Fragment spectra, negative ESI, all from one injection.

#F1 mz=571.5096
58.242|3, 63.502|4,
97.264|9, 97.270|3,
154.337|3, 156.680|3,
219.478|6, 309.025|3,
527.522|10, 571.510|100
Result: Reads as inorganic or metal-containing ion. This scan alone may not settle the call. Confidence 0.78. Elutes at 1251 s. Energy setting: 21.5.

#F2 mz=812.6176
70.927|7, 70.931|21,
115.919|10, 158.975|20,
279.233|100 C18H31O2-, 293.249|31 C19H33O2-,
339.326|12 C22H43O2-, 353.343|32 C23H45O2-,
550.392|10, 812.618|99 C46H87NO8P- precursor
Result: C46H87NO8P-; most likely C46H88NO8P as [M-H]-. No structure assigned. This scan alone may not settle the call. Confidence 0.93. Elutes at 1257 s. Energy setting: 21.5.

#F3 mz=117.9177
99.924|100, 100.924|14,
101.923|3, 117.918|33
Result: Reads as inorganic or metal-containing ion. This scan alone may not settle the call. Confidence 0.78. The spectrum may be mixed. Elutes at 1270 s. Energy setting: 21.5.

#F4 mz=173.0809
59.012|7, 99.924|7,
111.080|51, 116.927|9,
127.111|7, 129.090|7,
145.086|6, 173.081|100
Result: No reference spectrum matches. No formula scored well. Mass differences fit CO to 145.086, CO2 to 129.090. Elutes at 1289 s. Energy setting: 21.5.

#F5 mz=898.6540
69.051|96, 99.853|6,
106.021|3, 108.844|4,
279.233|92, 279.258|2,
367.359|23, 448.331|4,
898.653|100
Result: The ion is C50H93NO10P-. This scan alone may not settle the call. Elutes at 1307 s. Energy setting: 21.5.

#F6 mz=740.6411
51.678|3, 64.243|3,
68.767|3, 77.184|5,
78.401|3, 97.265|9,
219.362|8, 281.625|3,
677.990|4, 694.636|100 C43H84NO5-
Result: The ion is C44H86NO7-. This scan alone may not settle the call. Confidence 0.97. Elutes at 1309 s. Energy setting: 21.5.

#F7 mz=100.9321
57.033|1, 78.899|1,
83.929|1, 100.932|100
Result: Reads as inorganic or metal-containing ion. This scan alone may not settle the call. Confidence 0.78. Elutes at 1332 s. Energy setting: 21.5.

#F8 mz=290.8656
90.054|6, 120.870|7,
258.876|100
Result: Reads as inorganic or metal-containing ion. This scan alone may not settle the call. Confidence 0.78. Elutes at 1379 s. Energy setting: 21.5.

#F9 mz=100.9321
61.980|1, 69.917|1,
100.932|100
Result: Reads as inorganic or metal-containing ion. This scan alone may not settle the call. Confidence 0.78. Elutes at 1407 s. Energy setting: 21.5.

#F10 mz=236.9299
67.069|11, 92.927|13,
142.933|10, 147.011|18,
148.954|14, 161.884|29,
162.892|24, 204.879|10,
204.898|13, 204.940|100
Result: Reads as inorganic or metal-containing ion. Confidence 0.80. Elutes at 1527 s. Energy setting: 21.5.

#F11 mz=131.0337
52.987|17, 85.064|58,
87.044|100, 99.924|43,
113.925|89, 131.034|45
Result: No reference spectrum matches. No formula scored well. Mass differences fit CO2 to 87.044. The spectrum may be mixed. Elutes at 1528 s. Energy setting: 21.5.

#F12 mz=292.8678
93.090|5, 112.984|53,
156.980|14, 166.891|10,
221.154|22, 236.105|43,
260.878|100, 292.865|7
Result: Reads as inorganic or metal-containing ion. Confidence 0.80. The spectrum may be mixed. Elutes at 1556 s. Energy setting: 21.5.

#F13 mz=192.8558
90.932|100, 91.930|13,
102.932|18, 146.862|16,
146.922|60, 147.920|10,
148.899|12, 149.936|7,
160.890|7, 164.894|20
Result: Reads as inorganic or metal-containing ion. Confidence 0.80. The spectrum may be mixed. Elutes at 1556 s. Energy setting: 21.5.

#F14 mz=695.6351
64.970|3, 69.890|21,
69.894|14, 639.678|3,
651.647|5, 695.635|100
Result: Reads as inorganic or metal-containing ion. Confidence 0.65. Elutes at 1576 s. Energy setting: 21.5.

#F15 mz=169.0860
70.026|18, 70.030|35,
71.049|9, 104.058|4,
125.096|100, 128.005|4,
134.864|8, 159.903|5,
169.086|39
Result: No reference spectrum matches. No formula scored well. Mass differences fit CO2 to 125.096. Elutes at 1593 s. Energy setting: 21.5.

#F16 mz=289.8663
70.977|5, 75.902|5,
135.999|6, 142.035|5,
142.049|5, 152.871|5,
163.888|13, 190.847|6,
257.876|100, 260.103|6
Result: Reads as inorganic or metal-containing ion. Confidence 0.65. Elutes at 1610 s. Energy setting: 21.5.

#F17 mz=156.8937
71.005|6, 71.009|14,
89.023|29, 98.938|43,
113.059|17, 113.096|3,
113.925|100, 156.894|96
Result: Reads as inorganic or metal-containing ion. Confidence 0.80. The spectrum may be mixed. Elutes at 1625 s. Energy setting: 21.5.

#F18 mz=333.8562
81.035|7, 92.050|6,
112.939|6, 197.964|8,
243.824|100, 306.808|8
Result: Reads as inorganic or metal-containing ion. Confidence 0.65. Elutes at 1672 s. Energy setting: 21.5.

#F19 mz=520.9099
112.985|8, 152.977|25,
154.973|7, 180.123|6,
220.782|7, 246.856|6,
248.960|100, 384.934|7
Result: Reads as inorganic or metal-containing ion. Confidence 0.80. Elutes at 1689 s. Energy setting: 21.5.

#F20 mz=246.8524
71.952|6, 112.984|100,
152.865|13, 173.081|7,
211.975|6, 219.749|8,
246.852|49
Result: Reads as inorganic or metal-containing ion. Confidence 0.80. Elutes at 1704 s. Energy setting: 21.5.

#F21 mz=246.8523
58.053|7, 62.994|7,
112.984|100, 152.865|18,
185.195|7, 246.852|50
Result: Reads as inorganic or metal-containing ion. Confidence 0.65. Elutes at 1748 s. Energy setting: 21.5.

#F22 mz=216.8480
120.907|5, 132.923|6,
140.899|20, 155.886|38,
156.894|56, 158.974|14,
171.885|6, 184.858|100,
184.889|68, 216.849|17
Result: Reads as inorganic or metal-containing ion. Confidence 0.80. The spectrum may be mixed. Elutes at 1751 s. Energy setting: 21.5.

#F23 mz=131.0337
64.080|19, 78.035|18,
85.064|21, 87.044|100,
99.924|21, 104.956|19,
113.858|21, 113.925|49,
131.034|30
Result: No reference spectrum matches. No formula scored well. Mass differences fit CO2 to 87.044. Elutes at 1780 s. Energy setting: 21.5.

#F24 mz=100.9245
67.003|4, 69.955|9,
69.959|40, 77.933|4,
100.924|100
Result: Reads as inorganic or metal-containing ion. Confidence 0.65. The spectrum may be mixed. Elutes at 1792 s. Energy setting: 21.5.

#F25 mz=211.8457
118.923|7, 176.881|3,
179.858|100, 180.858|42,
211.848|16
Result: Reads as inorganic or metal-containing ion. Confidence 0.80. The spectrum may be mixed. Elutes at 1797 s. Energy setting: 21.5.

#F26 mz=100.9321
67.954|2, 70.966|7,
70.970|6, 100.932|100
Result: Reads as inorganic or metal-containing ion. This scan alone may not settle the call. Confidence 0.78. Elutes at 1797 s. Energy setting: 21.5.

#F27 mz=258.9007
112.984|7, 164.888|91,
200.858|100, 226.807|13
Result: Reads as inorganic or metal-containing ion. This scan alone may not settle the call. Confidence 0.78. The spectrum may be mixed. Elutes at 1798 s. Energy setting: 21.5.

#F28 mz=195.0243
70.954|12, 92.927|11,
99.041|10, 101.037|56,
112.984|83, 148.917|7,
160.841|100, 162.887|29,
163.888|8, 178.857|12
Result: Reads as inorganic or metal-containing ion. Confidence 0.80. The spectrum may be mixed. Elutes at 1800 s. Energy setting: 21.5.

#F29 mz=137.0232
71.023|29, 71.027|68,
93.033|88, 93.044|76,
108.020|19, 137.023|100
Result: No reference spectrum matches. No formula scored well. Mass differences fit CO2 to 93.033. The spectrum may be mixed. Elutes at 1800 s. Energy setting: 21.5.

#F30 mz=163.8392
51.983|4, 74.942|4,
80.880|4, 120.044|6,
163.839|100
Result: Reads as inorganic or metal-containing ion. Confidence 0.65. Elutes at 1803 s. Energy setting: 21.5.

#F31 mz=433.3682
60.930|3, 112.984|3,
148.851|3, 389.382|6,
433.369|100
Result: Ion formula probably C28H49O3-. This scan alone may not settle the call. Elutes at 1815 s. Energy setting: 21.5.

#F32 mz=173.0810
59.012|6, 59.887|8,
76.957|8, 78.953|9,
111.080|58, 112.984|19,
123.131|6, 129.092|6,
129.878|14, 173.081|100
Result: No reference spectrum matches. No formula scored well. Mass differences fit CO2 to 129.092. Elutes at 1836 s. Energy setting: 21.5.

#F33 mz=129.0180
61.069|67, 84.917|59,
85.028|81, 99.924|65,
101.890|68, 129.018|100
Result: Reads as inorganic or metal-containing ion. This scan alone may not settle the call. Confidence 0.78. The spectrum may be mixed. Elutes at 1851 s. Energy setting: 21.5.

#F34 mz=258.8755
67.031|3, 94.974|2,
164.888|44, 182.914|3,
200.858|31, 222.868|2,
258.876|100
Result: Reads as inorganic or metal-containing ion. Confidence 0.65. Elutes at 1873 s. Energy setting: 21.5.

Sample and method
Sample origin: Solanum lycopersicum
Acquired on: Thermo Q Exactive Plus Orbitrap
Strain: Moneymaker
Extract: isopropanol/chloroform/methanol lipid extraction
Method: C30 reversed phase, negative mode
Material: roots
Treatment: control (no waterlogging)
This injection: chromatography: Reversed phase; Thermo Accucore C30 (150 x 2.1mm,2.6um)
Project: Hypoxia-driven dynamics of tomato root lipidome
